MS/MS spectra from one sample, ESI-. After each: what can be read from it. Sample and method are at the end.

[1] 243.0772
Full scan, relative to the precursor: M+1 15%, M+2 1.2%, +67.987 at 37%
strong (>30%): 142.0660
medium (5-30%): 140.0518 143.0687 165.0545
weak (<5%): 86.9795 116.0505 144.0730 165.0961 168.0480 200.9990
Formula candidates: C13H11N2O3- (45% of fragment height). Top candidate: [M-H]- of C13H12N2O3. Assuming C13H11N2O3-: main product ions: 165.0545 C9H9O3-, 142.0660 C10H8N-, 140.0518 C10H6N-. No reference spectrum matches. Retention 3.8 min. Energy setting: 15.

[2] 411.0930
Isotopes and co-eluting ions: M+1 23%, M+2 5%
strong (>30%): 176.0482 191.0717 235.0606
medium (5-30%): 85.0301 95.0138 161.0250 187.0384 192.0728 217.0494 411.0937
Ion C18H19O11-, likely [M-H]- of C18H20O11; structure open. Retention 3.4 min. Energy setting: 15.
Peaks:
- m/z 85.0301 C4H5O2-
- m/z 95.0138 C5H3O2-
- m/z 161.0250 C9H5O3-
- m/z 191.0717 C11H11O3-
- m/z 217.0494 C12H9O4-
- m/z 235.0606 C12H11O5-
- m/z 411.0937 C18H19O11- precursor

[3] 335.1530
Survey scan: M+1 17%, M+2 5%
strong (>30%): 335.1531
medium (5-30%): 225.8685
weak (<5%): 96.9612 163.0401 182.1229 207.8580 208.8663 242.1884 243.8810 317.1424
Losses from the precursor: H2O to 317.1424. No formula scored well. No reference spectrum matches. Retention 3.5 min. Energy setting: 15.

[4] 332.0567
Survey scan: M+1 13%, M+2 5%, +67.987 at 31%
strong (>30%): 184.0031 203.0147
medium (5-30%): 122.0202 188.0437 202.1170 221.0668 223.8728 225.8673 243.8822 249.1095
Losses from the precursor: C5H7NO3 to 203.0147. Formula candidates: C11H14N3O7S- (73% of fragment height). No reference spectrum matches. Retention 3.6 min. Energy setting: 15.

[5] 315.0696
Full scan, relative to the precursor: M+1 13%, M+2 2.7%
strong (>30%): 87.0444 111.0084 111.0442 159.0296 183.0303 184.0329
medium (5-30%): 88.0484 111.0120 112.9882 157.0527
No formula scored well. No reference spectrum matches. Retention 3.2 min. Energy setting: 15.

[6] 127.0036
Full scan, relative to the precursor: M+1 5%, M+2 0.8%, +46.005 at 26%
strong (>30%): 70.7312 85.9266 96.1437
Tentative composition C5H3O4-. This ion alone may not settle the call. Much of the strong signal is not assigned to this ion. Retention 0.8 min. Energy setting: 15.

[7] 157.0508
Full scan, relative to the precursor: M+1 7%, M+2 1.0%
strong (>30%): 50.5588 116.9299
Tentative composition C7H9O4-. This scan alone may not settle the call. Much of the strong signal is not assigned to this ion. Retention 3.2 min. Energy setting: 15.

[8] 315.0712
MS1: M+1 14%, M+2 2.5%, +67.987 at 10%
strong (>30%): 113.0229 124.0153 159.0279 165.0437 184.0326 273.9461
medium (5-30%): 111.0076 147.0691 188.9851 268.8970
Tentative composition C13H15O9-. Much of the strong signal is not assigned to this ion. Retention 1.5 min. Energy setting: 15.

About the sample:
Acquired on: Waters SYNAPT G2-S
